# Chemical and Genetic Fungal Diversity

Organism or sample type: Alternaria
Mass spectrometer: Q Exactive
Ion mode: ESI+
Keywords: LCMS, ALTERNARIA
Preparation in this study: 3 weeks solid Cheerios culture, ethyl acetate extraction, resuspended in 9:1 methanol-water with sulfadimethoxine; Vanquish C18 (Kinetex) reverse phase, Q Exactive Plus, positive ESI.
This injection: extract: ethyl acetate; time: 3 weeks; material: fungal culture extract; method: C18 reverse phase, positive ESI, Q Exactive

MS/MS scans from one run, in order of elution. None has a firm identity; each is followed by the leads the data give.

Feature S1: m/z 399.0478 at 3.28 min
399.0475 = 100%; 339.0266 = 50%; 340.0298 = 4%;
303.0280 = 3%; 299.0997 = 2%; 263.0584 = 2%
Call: Likely formula C15H18Cl2N2O5 ([M+Na]+, ion C15H18Cl2N2NaO5+). This ion alone may not settle the call.
Peaks: 299.0997 = C14H16N2NaO4+ (CH2Cl2O lost) | 303.0280 = C10H14Cl2N2NaO3+ (C5H4O2 lost) | 339.0266 = C13H14Cl2N2NaO3+ (C2H4O2 lost) | 399.0475 = C15H18Cl2N2NaO5+ precursor

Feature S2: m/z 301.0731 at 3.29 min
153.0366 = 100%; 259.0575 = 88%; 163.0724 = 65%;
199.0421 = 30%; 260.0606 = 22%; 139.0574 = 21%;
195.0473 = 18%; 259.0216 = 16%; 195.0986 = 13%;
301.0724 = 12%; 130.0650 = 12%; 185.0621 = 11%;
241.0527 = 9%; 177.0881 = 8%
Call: Small ions: 130.0650 C9H8N+.

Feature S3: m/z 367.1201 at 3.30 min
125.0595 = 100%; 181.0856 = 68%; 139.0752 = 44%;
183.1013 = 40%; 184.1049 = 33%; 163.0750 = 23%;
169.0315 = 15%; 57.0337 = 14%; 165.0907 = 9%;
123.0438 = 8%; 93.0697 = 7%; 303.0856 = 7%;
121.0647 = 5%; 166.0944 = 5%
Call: Small ions: 125.0595 C7H9O2+, 123.0438 C7H7O2+, 121.0647 C8H9O+, 93.0697 C7H9+, 57.0337 C3H5O+. Tentative formulas, best first: C18H23O6S+ (84% of fragment height).

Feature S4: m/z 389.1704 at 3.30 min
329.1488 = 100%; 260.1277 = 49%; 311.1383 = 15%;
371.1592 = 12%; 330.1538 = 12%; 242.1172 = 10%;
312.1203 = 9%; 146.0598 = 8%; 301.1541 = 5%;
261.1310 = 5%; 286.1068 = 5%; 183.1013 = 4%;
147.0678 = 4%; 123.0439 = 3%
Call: Likely formula C20H24N2O6 ([M+H]+, ion C20H25N2O6+).
Peaks: 146.0598 = C9H8NO+ | 183.1013 = C10H15O3+ | 242.1172 = C15H16NO2+ (C5H9NO4 lost) | 260.1277 = C15H18NO3+ (C5H7NO3 lost) | 286.1068 = C16H16NO4+ (C4H9NO2 lost) | 301.1541 = C17H21N2O3+ (C3H4O3 lost) | 311.1383 = C18H19N2O3+ (C2H6O3 lost) | 329.1488 = C18H21N2O4+ (C2H4O2 lost) | 371.1592 = C20H23N2O5+ (H2O lost)

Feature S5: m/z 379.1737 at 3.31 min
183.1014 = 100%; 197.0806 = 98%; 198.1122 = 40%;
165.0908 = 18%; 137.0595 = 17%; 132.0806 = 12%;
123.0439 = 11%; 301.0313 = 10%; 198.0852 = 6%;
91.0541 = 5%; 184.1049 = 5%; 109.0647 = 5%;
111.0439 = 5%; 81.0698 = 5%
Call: Likely formula C20H26O7 ([M+H]+, ion C20H27O7+).
Peaks: 81.0698 = C6H9+ | 91.0541 = C7H7+ | 109.0647 = C7H9O+ | 111.0439 = C6H7O2+ | 123.0439 = C7H7O2+ | 137.0595 = C8H9O2+ | 165.0908 = C10H13O2+ | 183.1014 = C10H15O3+ (C10H12O4 lost) | 197.0806 = C10H13O4+ (C10H14O3 lost)
Structure candidates for C20H26O7 [M+H]+, most likely first: CC(=O)CC1CCCC=CC(=O)OC(CC(C)=O)CCC(=O)C=CC(=O)O1 (in silico) (15%) | 4,7,9,9'-Tetrahydroxy-3,3'-dimethoxy-8-O-4'-neolignan, COc1cc(C(O)C(CO)Oc2ccc(CCCO)cc2OC)ccc1O (5%) | something else (80%)

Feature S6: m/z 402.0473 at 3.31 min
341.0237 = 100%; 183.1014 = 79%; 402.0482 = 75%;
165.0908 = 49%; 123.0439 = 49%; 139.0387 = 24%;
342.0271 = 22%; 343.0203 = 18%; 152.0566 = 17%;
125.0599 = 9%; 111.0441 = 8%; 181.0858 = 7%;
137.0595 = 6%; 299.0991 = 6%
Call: Small ions: 139.0387 C7H7O3+, 125.0599 C7H9O2+, 123.0439 C7H7O2+, 111.0441 C6H7O2+.

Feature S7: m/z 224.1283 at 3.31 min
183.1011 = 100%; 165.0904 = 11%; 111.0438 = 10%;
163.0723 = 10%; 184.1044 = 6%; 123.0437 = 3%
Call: Tentative composition C12H18NO3+. A better scan would help confirm this.
Peaks: 111.0438 = C6H7O2+ (C6H11NO lost) | 165.0904 = C10H13O2+ (C2H5NO lost) | 183.1011 = C10H15O3+ (C2H3N lost)

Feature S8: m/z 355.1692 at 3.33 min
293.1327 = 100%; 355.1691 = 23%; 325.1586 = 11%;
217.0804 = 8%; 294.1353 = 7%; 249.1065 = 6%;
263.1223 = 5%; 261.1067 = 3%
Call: Tentative composition C12H24N6NaO5+.
Peaks: 249.1065 = C8H14N6NaO2+ (C4H10O3 lost) | 263.1223 = C9H16N6NaO2+ (C3H8O3 lost) | 293.1327 = C10H18N6NaO3+ (C2H6O2 lost) | 325.1586 = C11H22N6NaO4+ (CH2O lost) | 355.1691 = C12H24N6NaO5+ precursor
Structure candidates for C12H24N6O5 [M+Na]+, most likely first: COCN(COC)c1nc(NCO)nc(N(COC)COC)n1 (20%) | COCNc1nc(N(CO)COC)nc(N(COC)COC)n1 (15%) | something else (65%)

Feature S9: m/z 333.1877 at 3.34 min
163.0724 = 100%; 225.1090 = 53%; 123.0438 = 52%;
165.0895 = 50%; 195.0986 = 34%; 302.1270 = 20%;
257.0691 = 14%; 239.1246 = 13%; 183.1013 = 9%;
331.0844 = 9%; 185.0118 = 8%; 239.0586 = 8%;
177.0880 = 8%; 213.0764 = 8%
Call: Tentatively COCNc1nc(N(CO)COC)nc(N(COC)COC)n1 or a related isomer (C12H24N6O5, [M+H]+).
Peaks: 123.0438 = C7H7O2+ | 163.0724 = C6H7N6+ (C6H18O5 lost) | 165.0895 = C8H11N3O+• | 177.0880 = C7H9N6+ (C5H16O5 lost) | 239.1246 = C9H15N6O2+ (C3H10O3 lost)
Structure candidates for C12H24N6O5 [M+H]+, most likely first: COCN(COC)c1nc(NCO)nc(N(COC)COC)n1 (30%) | COCNc1nc(N(CO)COC)nc(N(COC)COC)n1 (14%) | COCN(C)c1nc(N(CO)COC)nc(N(CO)COC)n1 (3%) | something else (53%)

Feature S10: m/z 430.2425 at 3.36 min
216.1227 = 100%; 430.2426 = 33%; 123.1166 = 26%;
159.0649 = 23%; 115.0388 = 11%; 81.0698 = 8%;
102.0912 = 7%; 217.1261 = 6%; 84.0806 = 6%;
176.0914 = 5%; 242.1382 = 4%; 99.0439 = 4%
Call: [M+H]+ of C21H35NO8, probably COC(=O)CCC(=O)OCCN1C(C)(C)CC(OC(=O)CCC(=O)OC)CC1(C)C. Likely class: Carboxylic acids and derivatives.
Peaks: 81.0698 = C6H9+ | 84.0806 = C5H10N+ tetrahydropyridinium (piperidine type) | 102.0912 = C5H12NO+ | 115.0388 = C5H7O3+ (*C(=O)CCC(=O)OC) | 123.1166 = C9H15+ | 159.0649 = C7H11O4+ (*CCOC(=O)CCC(=O)OC) | 176.0914 = C7H14NO4+ | 216.1227 = C10H18NO4+ | 242.1382 = C12H20NO4+ (C9H16O4 lost) | 430.2426 = C21H36NO8+ precursor
Structure candidates for C21H35NO8 [M+H]+, most likely first: COC(=O)CCC(=O)OCCN1C(C)(C)CC(OC(=O)CCC(=O)OC)CC1(C)C (78%) | something else (22%)

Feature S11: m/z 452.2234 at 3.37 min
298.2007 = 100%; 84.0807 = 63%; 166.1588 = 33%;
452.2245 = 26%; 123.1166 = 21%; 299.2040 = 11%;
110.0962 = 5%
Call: Tentatively COC(=O)CCC(=O)OCCN1C(C)(C)CC(OC(=O)CCC(=O)OC)CC1(C)C (C21H35NO8, [M+Na]+).
Peaks: 84.0807 = C5H10N+ | 110.0962 = C7H12N+ | 123.1166 = C9H15+ | 166.1588 = C11H20N+ | 298.2007 = C16H28NO4+ (C5H7NaO4 lost) | 452.2245 = C21H35NNaO8+ precursor
Structure candidates for C21H35NO8 [M+Na]+, most likely first: COC(=O)CCC(=O)OCCN1C(C)(C)CC(OC(=O)CCC(=O)OC)CC1(C)C (52%) | something else (48%)

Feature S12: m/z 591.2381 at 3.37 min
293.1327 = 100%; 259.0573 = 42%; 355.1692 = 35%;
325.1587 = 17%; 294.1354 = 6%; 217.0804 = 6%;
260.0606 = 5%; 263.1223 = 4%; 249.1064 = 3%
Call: Tentative composition C28H40NaO12+. A better scan would help confirm this.
Peaks: 259.0573 = C12H12NaO5+ | 293.1327 = C23H17+ | 325.1587 = C24H21O+ | 355.1692 = C25H23O2+

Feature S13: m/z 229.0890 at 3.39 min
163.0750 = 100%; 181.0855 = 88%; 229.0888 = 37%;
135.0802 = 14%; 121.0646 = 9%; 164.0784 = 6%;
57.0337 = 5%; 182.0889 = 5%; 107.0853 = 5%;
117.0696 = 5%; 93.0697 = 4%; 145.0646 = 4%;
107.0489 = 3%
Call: Likely formula C11H16O3S ([M+H]+, ion C11H17O3S+).
Peaks: 57.0337 = C3H5O+ (C8H12O2S lost) | 93.0697 = C7H9+ (C4H8O3S lost) | 107.0853 = C8H11+ (C3H6O3S lost) | 117.0696 = C9H9+ (C2H8O3S lost) | 121.0646 = C8H9O+ (C3H8O2S lost) | 135.0802 = C9H11O+ (C2H6O2S lost) | 145.0646 = C10H9O+ (CH8O2S lost) | 163.0750 = C10H11O2+ (CH6OS lost) | 181.0855 = C10H13O3+ (CH4S lost) | 229.0888 = C11H17O3S+ precursor

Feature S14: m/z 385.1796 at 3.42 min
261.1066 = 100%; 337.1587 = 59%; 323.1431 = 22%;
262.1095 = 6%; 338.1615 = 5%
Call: Tentative composition C13H26N6NaO6+.
Peaks: 261.1066 = C8H15N5O5+• | 323.1431 = C11H20N6NaO4+ (C2H6O2 lost) | 337.1587 = C12H22N6NaO4+ (CH4O2 lost)
Structure candidates for C13H26N6O6 [M+Na]+, most likely first: COCN(COC)c1nc(N(CO)CO)nc(N(COC)COC)n1 (32%) | COCN(CO)c1nc(N(CO)COC)nc(N(COC)COC)n1 (12%) | something else (56%)

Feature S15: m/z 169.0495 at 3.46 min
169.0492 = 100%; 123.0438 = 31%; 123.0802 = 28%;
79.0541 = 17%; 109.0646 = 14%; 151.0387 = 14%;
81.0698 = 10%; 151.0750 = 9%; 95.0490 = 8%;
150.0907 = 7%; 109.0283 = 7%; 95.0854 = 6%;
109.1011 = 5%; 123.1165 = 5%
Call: Likely formula C8H8O4 ([M+H]+, ion C8H9O4+).
Peaks: 79.0541 = C6H7+ (C2H2O4 lost) | 81.0698 = C6H9+ (C2O4 lost) | 95.0490 = C6H7O+ (C2H2O3 lost) | 109.0283 = C6H5O2+ (C2H4O2 lost) | 123.0438 = C7H7O2+ (CH2O2 lost) | 151.0387 = C8H7O3+ (H2O lost) | 169.0492 = C8H9O4+ precursor
Structure candidates for C8H8O4 [M+H]+, most likely first: Norcantharidin, O=C1OC(=O)C2C3CCC(O3)C12 (9%) | 5,7,9-trioxatricyclo[6.3.0.02,6]undec-10-en-4-one, O=C1CC2C(O1)OC1OC=CC12 (4%) | something else (87%)

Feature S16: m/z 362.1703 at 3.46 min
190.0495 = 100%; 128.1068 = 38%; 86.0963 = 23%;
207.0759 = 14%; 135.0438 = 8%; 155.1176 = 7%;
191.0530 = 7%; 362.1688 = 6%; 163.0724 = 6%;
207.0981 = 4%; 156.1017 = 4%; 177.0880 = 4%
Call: Tentative composition C18H24N3O5+.
Peaks: 86.0963 = C5H12N+ | 128.1068 = C7H14NO+ | 135.0438 = C8H7O2+ | 155.1176 = C8H15N2O+ | 190.0495 = C10H8NO3+ (C8H16N2O2 lost) | 207.0759 = C10H11N2O3+ (C8H13NO2 lost) | 207.0981 = C7H15N2O5+ (C11H9N lost) | 362.1688 = C18H24N3O5+ precursor

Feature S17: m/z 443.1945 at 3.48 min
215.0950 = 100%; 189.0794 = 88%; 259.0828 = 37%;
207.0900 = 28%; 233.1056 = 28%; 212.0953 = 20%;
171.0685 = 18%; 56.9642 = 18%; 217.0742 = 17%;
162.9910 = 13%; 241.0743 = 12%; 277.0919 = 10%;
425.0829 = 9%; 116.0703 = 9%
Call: Likely calcium adduct ion: CaC18H33N3O7+.

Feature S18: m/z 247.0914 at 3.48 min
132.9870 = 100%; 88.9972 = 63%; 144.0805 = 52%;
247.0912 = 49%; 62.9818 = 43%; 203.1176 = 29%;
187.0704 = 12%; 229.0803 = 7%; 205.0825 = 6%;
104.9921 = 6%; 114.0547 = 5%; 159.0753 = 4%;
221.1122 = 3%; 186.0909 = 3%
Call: Neutral losses: C2H4O2 to 187.0704. Small ions: 144.0805 C10H10N+.

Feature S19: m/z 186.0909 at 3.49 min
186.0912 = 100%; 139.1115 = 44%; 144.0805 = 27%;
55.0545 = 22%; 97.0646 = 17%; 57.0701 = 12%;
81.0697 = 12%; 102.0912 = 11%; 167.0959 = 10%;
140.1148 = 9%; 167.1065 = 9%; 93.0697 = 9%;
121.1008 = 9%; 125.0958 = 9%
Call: Ion formula C12H12NO+; adduct and structure open. A better scan would help confirm this.

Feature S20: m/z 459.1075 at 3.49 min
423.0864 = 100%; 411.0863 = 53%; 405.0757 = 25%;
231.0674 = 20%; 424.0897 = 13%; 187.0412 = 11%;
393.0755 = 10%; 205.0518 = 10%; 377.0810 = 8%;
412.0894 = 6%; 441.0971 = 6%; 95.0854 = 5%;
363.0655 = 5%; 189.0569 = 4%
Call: Neutral losses: 2 H2O to 423.0864, 3 H2O to 405.0757.

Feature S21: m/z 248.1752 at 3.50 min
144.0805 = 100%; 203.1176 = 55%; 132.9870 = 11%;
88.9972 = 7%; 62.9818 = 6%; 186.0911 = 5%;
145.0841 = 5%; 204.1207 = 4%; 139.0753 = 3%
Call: Tentatively tryptamine-C4:0, CCCC(=O)NCCc1c[nH]c2ccccc12 or a related isomer (C14H18N2O, [M+NH4]+). A better scan would help confirm this.
Peaks: 144.0805 = C10H10N+ (C4H12N2O lost) | 203.1176 = C12H15N2O+ (C2H7N lost)

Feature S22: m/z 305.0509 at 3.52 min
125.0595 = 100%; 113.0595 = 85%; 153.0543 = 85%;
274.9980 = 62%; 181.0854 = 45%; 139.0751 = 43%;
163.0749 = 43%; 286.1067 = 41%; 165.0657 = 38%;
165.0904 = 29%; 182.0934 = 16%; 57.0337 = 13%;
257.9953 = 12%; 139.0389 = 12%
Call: Small ions: 139.0389 C7H7O3+, 113.0595 C6H9O2+, 57.0337 C3H5O+. Tentative formulas, best first: C12H17O5S2+ (69% of fragment height).

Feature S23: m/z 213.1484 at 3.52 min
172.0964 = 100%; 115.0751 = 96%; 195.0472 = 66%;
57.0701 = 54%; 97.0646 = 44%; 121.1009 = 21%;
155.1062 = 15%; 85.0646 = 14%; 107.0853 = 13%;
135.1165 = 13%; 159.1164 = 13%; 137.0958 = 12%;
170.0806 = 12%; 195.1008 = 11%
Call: Tentative composition C12H21O3+.
Peaks: 57.0701 = C4H9+ (C8H12O3 lost) | 85.0646 = C5H9O+ (C7H12O2 lost) | 97.0646 = C6H9O+ (C6H12O2 lost) | 107.0853 = C8H11+ (C4H10O3 lost) | 115.0751 = C6H11O2+ (C6H10O lost) | 121.1009 = C9H13+ (C3H8O3 lost) | 135.1165 = C10H15+ (C2H6O3 lost) | 137.0958 = C9H13O+ (C3H8O2 lost) | 155.1062 = C9H15O2+ (C3H6O lost) | 159.1164 = C12H15+ (3 H2O lost)

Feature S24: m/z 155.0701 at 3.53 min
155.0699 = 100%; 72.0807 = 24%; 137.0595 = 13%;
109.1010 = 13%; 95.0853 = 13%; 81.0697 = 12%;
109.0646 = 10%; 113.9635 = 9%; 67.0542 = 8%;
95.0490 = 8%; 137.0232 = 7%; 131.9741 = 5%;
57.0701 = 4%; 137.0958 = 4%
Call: Ion formula C8H11O3+; adduct and structure open.
Peaks: 57.0701 = C4H9+ (C4H2O3 lost) | 67.0542 = C5H7+ (C3H4O3 lost) | 81.0697 = C6H9+ (C2H2O3 lost) | 95.0490 = C6H7O+ (C2H4O2 lost) | 109.0646 = C7H9O+ (CH2O2 lost) | 137.0595 = C8H9O2+ (H2O lost) | 155.0699 = C8H11O3+ precursor

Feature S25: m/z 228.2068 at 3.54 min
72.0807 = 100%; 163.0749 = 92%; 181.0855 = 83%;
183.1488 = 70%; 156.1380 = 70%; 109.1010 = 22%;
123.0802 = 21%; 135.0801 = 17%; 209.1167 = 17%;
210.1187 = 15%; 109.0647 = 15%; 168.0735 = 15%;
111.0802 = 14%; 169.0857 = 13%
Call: Ion formula C12H26N3O+; adduct and structure open. A better scan would help confirm this.
Peaks: 72.0807 = C4H10N+ (C8H16N2O lost) | 109.0647 = C7H9O+ (C5H17N3 lost) | 109.1010 = C8H13+ (C4H13N3O lost) | 111.0802 = C7H11O+ (C5H15N3 lost) | 123.0802 = C8H11O+ (C4H15N3 lost) | 156.1380 = C9H18NO+ (C3H8N2 lost) | 183.1488 = C10H19N2O+ (C2H7N lost)

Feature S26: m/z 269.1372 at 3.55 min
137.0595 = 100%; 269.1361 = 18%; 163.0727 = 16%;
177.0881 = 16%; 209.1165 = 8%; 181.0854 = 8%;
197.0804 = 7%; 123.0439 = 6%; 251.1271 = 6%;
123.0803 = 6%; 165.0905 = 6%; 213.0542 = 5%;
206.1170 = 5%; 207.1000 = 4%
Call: Likely formula C14H20O5 ([M+H]+, ion C14H21O5+). A better scan would help confirm this.
Peaks: 123.0439 = C7H7O2+ (C7H14O3 lost) | 123.0803 = C8H11O+ (C6H10O4 lost) | 137.0595 = C8H9O2+ (C6H12O3 lost) | 165.0905 = C10H13O2+ (C4H8O3 lost) | 181.0854 = C10H13O3+ (C4H8O2 lost) | 197.0804 = C10H13O4+ (C4H8O lost) | 209.1165 = C12H17O3+ (C2H4O2 lost) | 251.1271 = C14H19O4+ (H2O lost) | 269.1361 = C14H21O5+ precursor
Structure candidates for C14H20O5 [M+H]+, most likely first: COc1cc(C(C)=CC(C)(O)C(C)O)oc(=O)c1C (18%) | COc1cc(C(C)(O)C=C(C)C(C)O)oc(=O)c1C (3%) | something else (79%)

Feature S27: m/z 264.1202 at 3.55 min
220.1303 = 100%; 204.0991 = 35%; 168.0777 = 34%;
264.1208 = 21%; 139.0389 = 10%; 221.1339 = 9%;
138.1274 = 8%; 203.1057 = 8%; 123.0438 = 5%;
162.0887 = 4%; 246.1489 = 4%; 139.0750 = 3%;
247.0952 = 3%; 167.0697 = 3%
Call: Likely formula C12H19NO4 ([M+Na]+, ion C12H19NNaO4+). A better scan would help confirm this.
Peaks: 123.0438 = C7H7O2+ (C5H12NNaO2 lost) | 138.1274 = C9H16N+ (C3H3NaO4 lost) | 139.0389 = C7H7O3+ (C5H12NNaO lost) | 162.0887 = C8H13NNaO+ (C4H6O3 lost) | 204.0991 = C10H15NNaO2+ (C2H4O2 lost) | 220.1303 = C11H19NNaO2+ (CO2 lost) | 264.1208 = C12H19NNaO4+ precursor

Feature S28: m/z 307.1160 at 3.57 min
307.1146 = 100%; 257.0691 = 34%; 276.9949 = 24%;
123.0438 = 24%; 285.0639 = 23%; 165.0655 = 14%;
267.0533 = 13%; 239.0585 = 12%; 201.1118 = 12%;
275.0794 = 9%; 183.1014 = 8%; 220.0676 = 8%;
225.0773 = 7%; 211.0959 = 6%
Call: Small ions: 123.0438 C7H7O2+.

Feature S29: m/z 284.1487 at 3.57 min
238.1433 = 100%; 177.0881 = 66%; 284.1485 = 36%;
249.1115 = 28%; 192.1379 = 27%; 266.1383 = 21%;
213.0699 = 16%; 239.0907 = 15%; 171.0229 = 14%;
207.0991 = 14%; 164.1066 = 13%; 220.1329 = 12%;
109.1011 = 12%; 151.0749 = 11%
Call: Tentative composition C14H22NO5+.
Peaks: 109.1011 = C8H13+ (C6H9NO5 lost) | 151.0749 = C9H11O2+ (C5H11NO3 lost) | 164.1066 = C10H14NO+ (C4H8O4 lost) | 192.1379 = C12H18NO+ (C2H4O4 lost) | 220.1329 = C13H18NO2+ (CH2O2 + H2O lost) | 238.1433 = C13H20NO3+ (CH2O2 lost) | 239.0907 = C12H15O5+ (C2H7N lost) | 249.1115 = C14H17O4+ (H2O + NH3 lost) | 266.1383 = C14H20NO4+ (H2O lost) | 284.1485 = C14H22NO5+ precursor
